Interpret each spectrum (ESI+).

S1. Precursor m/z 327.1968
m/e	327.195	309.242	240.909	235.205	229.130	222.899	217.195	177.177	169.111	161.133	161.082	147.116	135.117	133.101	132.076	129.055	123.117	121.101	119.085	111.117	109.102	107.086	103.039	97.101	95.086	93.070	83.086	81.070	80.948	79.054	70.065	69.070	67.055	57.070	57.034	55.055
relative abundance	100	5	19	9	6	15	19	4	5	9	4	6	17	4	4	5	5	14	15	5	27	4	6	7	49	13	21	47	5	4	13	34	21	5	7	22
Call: Low-mass fragments fit 161.133 C12H17+, 147.116 C11H15+, 135.117 C10H15+, 133.101 C10H13+, 129.055 C6H9O3+, 123.117 C9H15+, 121.101 C9H13+, 119.085 C9H11+, 111.117 C8H15+, 109.102 C8H13+, 107.086 C8H11+, 103.039 C4H7O3+, 97.101 C7H13+, 95.086 C7H11+, 93.070 C7H9+, 83.086 C6H11+, 81.070 C6H9+, 79.054 C6H7+, 70.065 C4H8N+, 69.070 C5H9+, 67.055 C5H7+, 57.070 C4H9+, 57.034 C3H5O+, 55.055 C4H7+. Retention 6.5 min.

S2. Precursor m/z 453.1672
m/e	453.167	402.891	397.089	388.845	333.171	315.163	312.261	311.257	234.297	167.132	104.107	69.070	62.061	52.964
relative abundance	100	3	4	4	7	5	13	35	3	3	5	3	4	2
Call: Low-mass fragments fit 104.107 C5H14NO+, 69.070 C5H9+, 62.061 C2H8NO+. Retention 6.6 min.

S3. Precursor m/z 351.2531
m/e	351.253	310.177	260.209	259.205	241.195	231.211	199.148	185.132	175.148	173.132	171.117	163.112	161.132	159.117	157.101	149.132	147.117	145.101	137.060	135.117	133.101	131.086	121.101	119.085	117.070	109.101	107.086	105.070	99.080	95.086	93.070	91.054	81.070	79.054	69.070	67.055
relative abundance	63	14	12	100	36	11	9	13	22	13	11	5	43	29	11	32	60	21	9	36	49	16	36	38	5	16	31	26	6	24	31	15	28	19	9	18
annotation	C21H35O4+ precursor	-	-	C18H27O+	C18H25+	C17H27+	-	C14H17+	C13H19+	C13H17+	C13H15+	C11H15O+	C12H17+	C12H15+	C12H13+	C11H17+	C11H15+	C11H13+	C8H9O2+	C10H15+	C10H13+	C10H11+	C9H13+	C9H11+	C9H9+	C8H13+	C8H11+	C8H9+	C6H11O+	C7H11+	C7H9+	C7H7+	C6H9+	C6H7+	C5H9+	C5H7+
Call: C21H35O4+; most likely C21H34O4 as [M+H]+. No structure assigned. (p = 0.93). Retention 6.5 min.

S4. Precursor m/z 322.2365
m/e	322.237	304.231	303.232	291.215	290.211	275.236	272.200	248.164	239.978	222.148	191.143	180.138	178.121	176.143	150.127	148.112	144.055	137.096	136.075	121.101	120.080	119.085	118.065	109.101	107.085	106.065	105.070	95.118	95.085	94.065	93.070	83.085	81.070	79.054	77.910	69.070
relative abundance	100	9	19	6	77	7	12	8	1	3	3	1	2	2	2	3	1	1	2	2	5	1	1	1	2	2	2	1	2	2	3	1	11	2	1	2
annotation	C19H32NO3+ precursor	-	-	-	C18H28NO2+	-	C18H26NO+	C15H22NO2+	-	-	-	-	-	-	-	-	-	-	-	-	C8H10N+	-	-	-	-	-	-	-	-	-	-	-	C6H9+	-	-	-
Call: Tentative composition C19H32NO3+. (p = 0.76). Retention 6.5 min.

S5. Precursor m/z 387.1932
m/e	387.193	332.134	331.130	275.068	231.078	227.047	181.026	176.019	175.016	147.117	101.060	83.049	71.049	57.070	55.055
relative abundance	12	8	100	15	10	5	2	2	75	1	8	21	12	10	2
annotation	C21H27N2O5+ precursor	-	C17H19N2O5+	-	-	-	-	-	-	-	C5H9O2+	C5H7O+	C4H7O+	C4H9+	-
Call: Tentative composition C21H27N2O5+. (p = 0.75). Retention 6.5 min.

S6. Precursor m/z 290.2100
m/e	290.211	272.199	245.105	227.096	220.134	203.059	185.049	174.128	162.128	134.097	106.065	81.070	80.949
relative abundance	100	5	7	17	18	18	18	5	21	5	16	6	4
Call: Neutral losses: H2O to 272.199. Low-mass fragments fit 174.128 C12H16N+, 162.128 C11H16N+, 134.097 C9H12N+, 106.065 C7H8N+, 81.070 C6H9+. Retention 6.4 min.

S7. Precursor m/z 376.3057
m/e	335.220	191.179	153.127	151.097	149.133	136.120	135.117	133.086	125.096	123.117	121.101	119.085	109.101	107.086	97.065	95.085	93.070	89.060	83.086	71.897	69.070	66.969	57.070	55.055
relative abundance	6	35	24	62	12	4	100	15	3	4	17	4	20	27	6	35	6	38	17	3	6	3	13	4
annotation	-	C14H23+	C10H17O+	C6H15O4+	C11H17+	-	C10H15+	-	-	-	C9H13+	-	C8H13+	C8H11+	C6H9O+	C7H11+	C7H9+	-	C6H11+	-	C5H9+	-	C4H9+	-
Call: C20H42NO5+; most likely C20H38O5 as [M+NH4]+. No structure assigned. (p = 0.89). Retention 6.6 min.

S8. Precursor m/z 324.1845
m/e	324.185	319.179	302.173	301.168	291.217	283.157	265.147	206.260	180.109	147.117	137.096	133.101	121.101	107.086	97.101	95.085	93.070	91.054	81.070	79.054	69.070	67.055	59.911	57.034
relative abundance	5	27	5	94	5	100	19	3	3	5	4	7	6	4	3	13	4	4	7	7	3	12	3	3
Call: Low-mass fragments fit 133.101 C10H13+, 121.101 C9H13+, 95.085 C7H11+, 81.070 C6H9+, 79.054 C6H7+, 67.055 C5H7+. Retention 6.4 min.

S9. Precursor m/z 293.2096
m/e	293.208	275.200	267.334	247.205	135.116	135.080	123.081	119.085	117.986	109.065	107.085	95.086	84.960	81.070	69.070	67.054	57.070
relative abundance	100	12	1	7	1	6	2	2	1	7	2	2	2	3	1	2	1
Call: Neutral losses: H2O to 275.200, CH2O2 to 247.205. Low-mass fragments fit 135.116 C10H15+, 123.081 C8H11O+, 119.085 C9H11+, 109.065 C7H9O+, 107.085 C8H11+, 95.086 C7H11+, 81.070 C6H9+, 69.070 C5H9+, 67.054 C5H7+, 57.070 C4H9+. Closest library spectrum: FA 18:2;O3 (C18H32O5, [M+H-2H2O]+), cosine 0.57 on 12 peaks; too weak to name it. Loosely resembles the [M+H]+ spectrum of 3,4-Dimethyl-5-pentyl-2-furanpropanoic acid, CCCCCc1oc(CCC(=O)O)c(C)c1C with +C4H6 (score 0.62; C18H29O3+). Retention 6.5 min.

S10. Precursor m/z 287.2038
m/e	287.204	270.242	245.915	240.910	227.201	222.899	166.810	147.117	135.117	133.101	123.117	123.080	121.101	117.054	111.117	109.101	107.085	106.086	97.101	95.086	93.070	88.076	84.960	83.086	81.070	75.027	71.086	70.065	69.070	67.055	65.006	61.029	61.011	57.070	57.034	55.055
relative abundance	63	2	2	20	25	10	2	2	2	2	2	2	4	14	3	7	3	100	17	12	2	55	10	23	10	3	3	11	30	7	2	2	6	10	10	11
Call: Low-mass fragments fit 109.101 C8H13+, 106.086 C4H12NO2+, 97.101 C7H13+, 95.086 C7H11+, 88.076 C4H10NO+, 83.086 C6H11+, 81.070 C6H9+, 70.065 C4H8N+, 69.070 C5H9+, 67.055 C5H7+, 57.070 C4H9+, 57.034 C3H5O+, 55.055 C4H7+. Retention 6.5 min.

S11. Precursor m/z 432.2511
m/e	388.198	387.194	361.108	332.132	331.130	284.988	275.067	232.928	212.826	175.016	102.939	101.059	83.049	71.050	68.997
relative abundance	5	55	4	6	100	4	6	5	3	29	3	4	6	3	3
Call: Neutral losses: C2H7N to 387.194. Formula candidates: C21H39NO6P+ (69% of fragment height). Top candidate: [M+H]+ of C21H38NO6P. If C21H39NO6P+: fragment formulas: 387.194 C19H32O6P+, 331.130 C15H24O6P+, 275.067 C11H16O6P+, 175.016 C6H8O4P+, 101.059 C5H9O2+, 83.049 C5H7O+. Retention 6.5 min.

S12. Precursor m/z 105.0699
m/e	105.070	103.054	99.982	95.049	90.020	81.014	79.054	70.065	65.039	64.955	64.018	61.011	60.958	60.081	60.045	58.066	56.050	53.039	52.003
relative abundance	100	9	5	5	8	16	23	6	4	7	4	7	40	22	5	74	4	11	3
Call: Tentative composition C8H9+. Retention 6.5 min.

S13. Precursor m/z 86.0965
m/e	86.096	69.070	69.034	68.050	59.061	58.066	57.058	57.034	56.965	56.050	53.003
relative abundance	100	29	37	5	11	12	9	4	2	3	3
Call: C5H12N+; most likely C5H11N as [M+H]+. No structure assigned. Retention 6.5 min.

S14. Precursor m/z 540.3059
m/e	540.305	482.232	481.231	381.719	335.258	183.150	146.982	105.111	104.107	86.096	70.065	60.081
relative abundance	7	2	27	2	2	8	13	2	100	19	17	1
annotation	C26H48NNaO7P+ precursor	-	C23H39NaO7P+	-	-	-	C2H5NaO4P+	-	C5H14NO+	C5H12N+	C4H8N+	-
Call: C26H48NNaO7P+; most likely C26H48NO7P as [M+Na]+. No structure assigned. (p = 0.97). Retention 6.6 min.

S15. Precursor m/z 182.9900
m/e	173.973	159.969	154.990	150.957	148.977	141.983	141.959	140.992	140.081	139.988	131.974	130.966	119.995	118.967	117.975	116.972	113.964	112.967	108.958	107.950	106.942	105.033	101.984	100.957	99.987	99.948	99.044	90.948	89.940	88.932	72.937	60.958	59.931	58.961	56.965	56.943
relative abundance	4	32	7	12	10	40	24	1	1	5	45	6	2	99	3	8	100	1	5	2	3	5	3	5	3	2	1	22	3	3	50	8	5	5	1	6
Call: Likely inorganic or metal-containing ion. (p = 0.80). Retention 6.5 min.

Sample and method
Species: Escherichia coli
Instrument: Q Exactive
Preparation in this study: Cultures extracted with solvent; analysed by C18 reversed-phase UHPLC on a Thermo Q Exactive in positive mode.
Method: C18 RP-UHPLC positive, Q Exactive
Data set: cheese cultures - Jan 2018
